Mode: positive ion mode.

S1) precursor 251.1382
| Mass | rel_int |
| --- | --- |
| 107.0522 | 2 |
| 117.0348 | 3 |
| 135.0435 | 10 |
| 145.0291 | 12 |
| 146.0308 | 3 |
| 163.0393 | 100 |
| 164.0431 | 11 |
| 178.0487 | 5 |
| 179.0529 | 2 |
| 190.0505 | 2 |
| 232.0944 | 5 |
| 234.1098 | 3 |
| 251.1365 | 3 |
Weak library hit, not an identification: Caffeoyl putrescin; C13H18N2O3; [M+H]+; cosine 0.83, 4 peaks. No confident formula. Retention 34 s.

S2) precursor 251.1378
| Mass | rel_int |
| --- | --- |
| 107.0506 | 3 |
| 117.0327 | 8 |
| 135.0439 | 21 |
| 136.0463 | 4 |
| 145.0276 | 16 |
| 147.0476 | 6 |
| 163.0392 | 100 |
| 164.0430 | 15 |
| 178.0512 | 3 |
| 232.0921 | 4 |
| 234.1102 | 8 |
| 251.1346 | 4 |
[M+H]+ of C13H18N2O3, probably Caffeoyl putrescin, NCCCCNC(=O)C=Cc1ccc(O)c(O)c1. Class: Cinnamic acids and derivatives. Estimated probability 0.87. Retention 36 s.
Peak assignments: 117.0327 = C8H5O+ | 135.0439 = C8H7O2+ (piece *C=Cc1ccc(O)c(O)c1) | 163.0392 = C9H7O3+ caffeoyl acylium
Candidates for C13H18N2O3 [M+H]+, with the chance of each: Caffeoyl putrescin, NCCCCNC(=O)C=Cc1ccc(O)c(O)c1 87% | not listed 13%

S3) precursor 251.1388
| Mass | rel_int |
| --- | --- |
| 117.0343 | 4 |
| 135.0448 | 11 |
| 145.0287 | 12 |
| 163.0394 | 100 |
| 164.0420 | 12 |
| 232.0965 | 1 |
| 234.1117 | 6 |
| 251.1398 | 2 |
[M+H]+ of C13H18N2O3, probably Caffeoyl putrescin, NCCCCNC(=O)C=Cc1ccc(O)c(O)c1. Class: Cinnamic acids and derivatives. Estimated probability 0.88. Retention 59 s.
Peak assignments: 117.0343 = C8H5O+ | 135.0448 = C8H7O2+ (piece *C=Cc1ccc(O)c(O)c1) | 163.0394 = C9H7O3+ caffeoyl acylium | 234.1117 = C13H16NO3+ loss of NH3 | 251.1398 = precursor
Candidates for C13H18N2O3 [M+H]+, with the chance of each: Caffeoyl putrescin, NCCCCNC(=O)C=Cc1ccc(O)c(O)c1 88% | not listed 12%

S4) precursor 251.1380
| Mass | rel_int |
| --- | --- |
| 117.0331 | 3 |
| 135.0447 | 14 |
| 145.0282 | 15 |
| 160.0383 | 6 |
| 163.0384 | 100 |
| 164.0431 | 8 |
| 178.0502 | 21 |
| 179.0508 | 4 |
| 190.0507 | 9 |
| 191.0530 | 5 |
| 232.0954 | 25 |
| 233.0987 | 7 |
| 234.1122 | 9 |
[M+H]+ of C13H18N2O3, probably Caffeoyl putrescin, NCCCCNC(=O)C=Cc1ccc(O)c(O)c1. Class: Cinnamic acids and derivatives. Estimated probability 0.83. Retention 63 s.
Peak assignments: 135.0447 = C8H7O2+ (piece *C=Cc1ccc(O)c(O)c1) | 163.0384 = C9H7O3+ caffeoyl acylium | 178.0502 = C9H8NO3+ (piece *NC(=O)C=Cc1ccc(O)c(O)c1) | 234.1122 = C13H16NO3+ loss of NH3
Candidates for C13H18N2O3 [M+H]+, with the chance of each: Caffeoyl putrescin, NCCCCNC(=O)C=Cc1ccc(O)c(O)c1 83% | not listed 17%

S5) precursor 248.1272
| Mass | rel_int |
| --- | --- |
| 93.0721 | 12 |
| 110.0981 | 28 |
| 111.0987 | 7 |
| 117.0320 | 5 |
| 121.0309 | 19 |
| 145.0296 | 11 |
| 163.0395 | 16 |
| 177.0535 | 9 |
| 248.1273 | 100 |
Ion formula probably C14H18NO3+. This scan alone may not settle the call. Retention 117 s.

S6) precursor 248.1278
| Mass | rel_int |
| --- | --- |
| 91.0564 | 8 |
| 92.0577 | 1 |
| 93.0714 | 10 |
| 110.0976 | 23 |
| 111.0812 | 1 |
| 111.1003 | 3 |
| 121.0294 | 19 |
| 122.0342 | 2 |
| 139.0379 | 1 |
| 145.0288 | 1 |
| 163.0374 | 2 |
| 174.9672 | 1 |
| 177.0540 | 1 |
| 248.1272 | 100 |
Ion formula C14H18NO3+; adduct and structure open. This scan alone may not settle the call. Retention 126 s.

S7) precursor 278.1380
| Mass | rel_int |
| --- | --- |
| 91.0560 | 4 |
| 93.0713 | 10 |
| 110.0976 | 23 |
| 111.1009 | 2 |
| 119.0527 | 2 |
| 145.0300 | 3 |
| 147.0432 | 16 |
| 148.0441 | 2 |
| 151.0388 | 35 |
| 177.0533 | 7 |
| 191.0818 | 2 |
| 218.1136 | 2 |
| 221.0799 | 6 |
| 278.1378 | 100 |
Ion formula C15H20NO4+; adduct and structure open. This scan alone may not settle the call. Estimated probability 0.95. Retention 130 s.
Peak assignments: 147.0432 = C9H7O2+ | 151.0388 = C8H7O3+ | 221.0799 = C12H13O4+ loss of C3H7N | 278.1378 = precursor

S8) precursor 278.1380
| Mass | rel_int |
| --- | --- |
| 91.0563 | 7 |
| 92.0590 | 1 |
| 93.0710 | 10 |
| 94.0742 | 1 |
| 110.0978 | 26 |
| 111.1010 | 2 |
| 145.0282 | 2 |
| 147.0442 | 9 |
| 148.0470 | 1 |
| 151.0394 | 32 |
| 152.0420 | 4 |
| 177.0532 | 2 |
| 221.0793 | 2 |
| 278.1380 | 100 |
Ion formula C15H20NO4+; adduct and structure open. This scan alone may not settle the call. Retention 131 s.

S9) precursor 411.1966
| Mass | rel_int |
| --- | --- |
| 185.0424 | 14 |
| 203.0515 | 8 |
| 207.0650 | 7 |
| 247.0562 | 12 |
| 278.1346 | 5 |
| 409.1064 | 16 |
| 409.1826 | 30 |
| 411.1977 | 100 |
Ion formula probably C19H32NaO8+. This scan alone may not settle the call. Retention 138 s.

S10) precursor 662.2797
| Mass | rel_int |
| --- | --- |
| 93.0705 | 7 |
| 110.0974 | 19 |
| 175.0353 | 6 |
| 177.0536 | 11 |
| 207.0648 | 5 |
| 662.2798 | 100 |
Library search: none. No confident formula. By mass alone: 110.0974 C7H12N+, 93.0705 C7H9+. Retention 147 s.

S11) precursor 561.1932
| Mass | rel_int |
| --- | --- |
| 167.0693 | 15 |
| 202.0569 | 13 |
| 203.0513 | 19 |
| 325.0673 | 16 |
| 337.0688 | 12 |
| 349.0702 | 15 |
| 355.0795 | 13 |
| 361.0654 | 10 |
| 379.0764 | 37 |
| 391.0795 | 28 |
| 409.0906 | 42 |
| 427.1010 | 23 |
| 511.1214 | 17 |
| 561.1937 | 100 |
Ion formula C26H34NaO12+; adduct and structure open. Retention 152 s.

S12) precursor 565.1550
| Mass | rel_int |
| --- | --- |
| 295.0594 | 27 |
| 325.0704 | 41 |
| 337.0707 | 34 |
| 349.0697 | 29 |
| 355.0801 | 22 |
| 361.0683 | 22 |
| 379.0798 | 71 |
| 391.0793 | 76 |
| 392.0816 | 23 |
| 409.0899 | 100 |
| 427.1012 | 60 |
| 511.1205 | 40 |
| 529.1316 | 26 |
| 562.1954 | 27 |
Ion formula C26H29O14+; adduct and structure open. Much of the strong signal is not assigned to this ion. Retention 153 s.

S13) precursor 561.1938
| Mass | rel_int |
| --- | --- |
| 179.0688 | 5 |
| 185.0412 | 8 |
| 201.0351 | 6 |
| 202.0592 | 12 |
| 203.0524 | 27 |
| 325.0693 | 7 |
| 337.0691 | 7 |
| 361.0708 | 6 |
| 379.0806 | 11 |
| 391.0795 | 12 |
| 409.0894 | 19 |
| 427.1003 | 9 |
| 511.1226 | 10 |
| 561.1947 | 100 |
Tentatively COc1cc(C(OC2OC(CO)C(O)C(O)C2O)C(CO)Oc2ccc(C=CCO)cc2OC)ccc1O or a related isomer (C26H34O12, [M+Na]+). Retention 153 s.

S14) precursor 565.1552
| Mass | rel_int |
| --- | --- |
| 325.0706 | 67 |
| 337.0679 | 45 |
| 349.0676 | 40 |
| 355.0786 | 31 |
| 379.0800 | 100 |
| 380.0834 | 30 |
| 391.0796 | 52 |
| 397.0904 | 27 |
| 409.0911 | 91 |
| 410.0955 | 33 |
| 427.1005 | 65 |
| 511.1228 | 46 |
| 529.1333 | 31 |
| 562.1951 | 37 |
Ion formula C26H29O14+; adduct and structure open. Retention 154 s.

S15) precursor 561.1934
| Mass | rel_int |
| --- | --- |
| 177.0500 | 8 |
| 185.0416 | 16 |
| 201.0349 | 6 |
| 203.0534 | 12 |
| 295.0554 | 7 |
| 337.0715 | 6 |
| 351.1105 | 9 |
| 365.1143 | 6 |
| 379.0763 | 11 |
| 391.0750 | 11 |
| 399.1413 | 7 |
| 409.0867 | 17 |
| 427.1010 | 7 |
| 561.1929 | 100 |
Ion formula C26H34NaO12+; adduct and structure open. This scan alone may not settle the call. Retention 156 s.

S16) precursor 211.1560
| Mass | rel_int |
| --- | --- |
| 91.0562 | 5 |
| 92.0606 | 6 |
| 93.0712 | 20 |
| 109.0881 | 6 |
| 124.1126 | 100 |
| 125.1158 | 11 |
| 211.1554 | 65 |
Ion formula probably C10H19N4O+. Estimated probability 0.76. Retention 157 s.

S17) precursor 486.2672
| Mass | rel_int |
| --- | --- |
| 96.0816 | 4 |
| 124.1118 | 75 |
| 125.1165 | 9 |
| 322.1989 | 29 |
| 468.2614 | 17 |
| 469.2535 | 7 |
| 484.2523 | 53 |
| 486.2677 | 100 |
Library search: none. Candidate ion formulas, none certain: C24H40NO9+ (83% of fragment height). By mass alone: 96.0816 C6H10N+. Retention 158 s.

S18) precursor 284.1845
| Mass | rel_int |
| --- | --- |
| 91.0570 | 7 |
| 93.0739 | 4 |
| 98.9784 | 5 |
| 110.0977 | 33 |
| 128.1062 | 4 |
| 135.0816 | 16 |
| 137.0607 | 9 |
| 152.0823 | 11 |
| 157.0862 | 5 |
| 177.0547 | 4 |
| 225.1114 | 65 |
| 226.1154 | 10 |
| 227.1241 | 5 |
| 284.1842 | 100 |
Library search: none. No confident formula. Precursor loses C3H9N to 225.1114. By mass alone: 157.0862 C8H13O3+. Retention 159 s.

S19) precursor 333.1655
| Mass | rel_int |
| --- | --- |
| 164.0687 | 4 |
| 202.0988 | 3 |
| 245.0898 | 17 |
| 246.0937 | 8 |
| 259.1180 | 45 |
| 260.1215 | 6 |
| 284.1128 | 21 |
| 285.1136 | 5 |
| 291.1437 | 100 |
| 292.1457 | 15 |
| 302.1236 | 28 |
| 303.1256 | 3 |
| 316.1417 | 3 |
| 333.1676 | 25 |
Ion C15H21N6O3+, likely [M+H]+ of C15H20N6O3; structure open. Estimated probability 0.71. Retention 161 s.
Peak assignments: 245.0898 = C11H11N5O2+• | 259.1180 = C13H15N4O2+ loss of C2H6N2O | 284.1128 = C14H14N5O2+ loss of CH7NO | 291.1437 = C14H19N4O3+ loss of CH2N2 | 302.1236 = C14H16N5O3+ loss of CH5N | 333.1676 = precursor

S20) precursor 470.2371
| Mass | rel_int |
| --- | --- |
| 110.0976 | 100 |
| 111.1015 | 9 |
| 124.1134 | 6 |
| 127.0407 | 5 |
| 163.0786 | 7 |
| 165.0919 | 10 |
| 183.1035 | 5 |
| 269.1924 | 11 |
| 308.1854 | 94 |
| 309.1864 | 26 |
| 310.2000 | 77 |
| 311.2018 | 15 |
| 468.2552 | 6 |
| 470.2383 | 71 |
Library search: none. No confident formula. Precursor loses C6H10O5 to 308.1854. By mass alone: 165.0919 C10H13O2+. Retention 161 s.

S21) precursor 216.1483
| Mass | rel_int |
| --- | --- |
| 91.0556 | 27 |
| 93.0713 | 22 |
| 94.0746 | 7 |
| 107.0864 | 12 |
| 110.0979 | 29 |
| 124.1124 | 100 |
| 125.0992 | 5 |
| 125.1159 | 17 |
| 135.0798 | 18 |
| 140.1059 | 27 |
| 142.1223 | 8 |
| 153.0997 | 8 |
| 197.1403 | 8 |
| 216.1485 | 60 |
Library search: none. Candidate ion formulas, none certain: C13H18N3+ (29% of fragment height). By mass alone: 107.0864 C8H11+. Retention 168 s.

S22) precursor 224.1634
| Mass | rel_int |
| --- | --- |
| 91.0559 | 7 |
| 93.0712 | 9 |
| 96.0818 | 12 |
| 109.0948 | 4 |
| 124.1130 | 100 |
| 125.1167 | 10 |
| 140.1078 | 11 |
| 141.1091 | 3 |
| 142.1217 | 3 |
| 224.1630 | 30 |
[M+H]+ of C13H21NO2; best candidate, uncertain: Tropigline, CC=C(C)C(=O)OC1CC2CCC(C1)N2C. Class: Tropane alkaloids. Estimated probability 0.59. Retention 168 s.
Peak assignments: 96.0818 = C6H10N+ | 140.1078 = C8H14NO+ loss of C5H8O | 224.1630 = precursor
Candidates for C13H21NO2 [M+H]+, with the chance of each: Tropigline, CC=C(C)C(=O)OC1CC2CCC(C1)N2C 59% | CC=C(C)C(=O)OC12CCCC(CC1)N2C 5% | not listed 36%

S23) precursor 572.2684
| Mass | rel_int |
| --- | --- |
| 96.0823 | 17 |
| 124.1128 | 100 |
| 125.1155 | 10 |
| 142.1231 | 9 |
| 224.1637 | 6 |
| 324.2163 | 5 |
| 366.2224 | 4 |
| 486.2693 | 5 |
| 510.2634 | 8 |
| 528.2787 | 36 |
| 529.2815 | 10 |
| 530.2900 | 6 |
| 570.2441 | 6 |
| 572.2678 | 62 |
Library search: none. No confident formula. Precursor loses CO2 to 528.2787. By mass alone: 142.1231 C8H16NO+. Retention 170 s.

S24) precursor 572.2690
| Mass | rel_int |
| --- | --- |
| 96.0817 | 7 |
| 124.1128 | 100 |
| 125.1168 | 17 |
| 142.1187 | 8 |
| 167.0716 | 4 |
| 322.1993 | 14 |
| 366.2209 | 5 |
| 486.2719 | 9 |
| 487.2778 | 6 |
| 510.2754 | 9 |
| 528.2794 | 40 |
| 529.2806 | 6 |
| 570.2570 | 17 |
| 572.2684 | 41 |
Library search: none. Candidate ion formulas, none certain: C27H42NO12+ (73% of fragment height). Precursor loses CO2 to 528.2794. By mass alone: 96.0817 C6H10N+. Retention 172 s.

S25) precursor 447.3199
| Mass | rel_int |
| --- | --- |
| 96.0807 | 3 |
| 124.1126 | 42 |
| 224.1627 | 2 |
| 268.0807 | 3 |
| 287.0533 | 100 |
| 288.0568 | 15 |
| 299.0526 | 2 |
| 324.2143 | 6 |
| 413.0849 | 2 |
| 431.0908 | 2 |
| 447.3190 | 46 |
Ion formula probably C26H43N2O4+. Another ion of the same compound would help confirm this. Much of the strong signal is not assigned to this ion. Retention 173 s.

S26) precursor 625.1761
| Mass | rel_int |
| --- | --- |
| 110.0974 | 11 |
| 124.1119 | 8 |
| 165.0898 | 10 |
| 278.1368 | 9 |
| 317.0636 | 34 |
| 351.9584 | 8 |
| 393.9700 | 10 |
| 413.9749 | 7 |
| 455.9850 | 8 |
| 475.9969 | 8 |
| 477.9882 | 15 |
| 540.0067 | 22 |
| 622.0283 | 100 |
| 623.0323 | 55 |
Ion formula C28H33O16+; adduct and structure open. Much of the strong signal is not assigned to this ion. Retention 184 s.

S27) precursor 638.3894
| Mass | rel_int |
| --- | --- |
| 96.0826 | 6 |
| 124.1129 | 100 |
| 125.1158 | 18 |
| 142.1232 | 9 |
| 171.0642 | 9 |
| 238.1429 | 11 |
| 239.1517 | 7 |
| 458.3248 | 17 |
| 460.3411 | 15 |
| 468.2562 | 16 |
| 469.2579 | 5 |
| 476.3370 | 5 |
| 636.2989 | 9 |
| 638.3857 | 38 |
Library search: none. No confident formula. Precursor loses C6H12O6 to 458.3248. By mass alone: 142.1232 C8H16NO+. Retention 190 s.

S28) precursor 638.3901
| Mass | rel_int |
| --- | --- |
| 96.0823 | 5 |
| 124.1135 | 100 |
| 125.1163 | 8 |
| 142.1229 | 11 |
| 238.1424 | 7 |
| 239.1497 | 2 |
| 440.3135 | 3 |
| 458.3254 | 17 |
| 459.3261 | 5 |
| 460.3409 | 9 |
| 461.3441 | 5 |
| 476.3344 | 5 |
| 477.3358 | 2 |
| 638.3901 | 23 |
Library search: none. No confident formula. Precursor loses C6H12O6 to 458.3254. By mass alone: 142.1229 C8H16NO+. Retention 194 s.

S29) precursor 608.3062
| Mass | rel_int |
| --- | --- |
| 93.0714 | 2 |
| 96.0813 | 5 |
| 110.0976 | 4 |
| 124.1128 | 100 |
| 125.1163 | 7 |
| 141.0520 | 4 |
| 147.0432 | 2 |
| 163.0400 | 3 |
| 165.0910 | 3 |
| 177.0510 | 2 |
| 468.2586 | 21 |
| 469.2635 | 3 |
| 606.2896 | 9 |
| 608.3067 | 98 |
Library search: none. No confident formula. By mass alone: 96.0813 C6H10N+. Retention 194 s.

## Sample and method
Organism or sample type: Capsicum annuum
Mass spectrometer: maXis
Run details: material: stem; method: maXis QTOF, C18, positive mode
Study: 3D Nightshade MaXis
Repository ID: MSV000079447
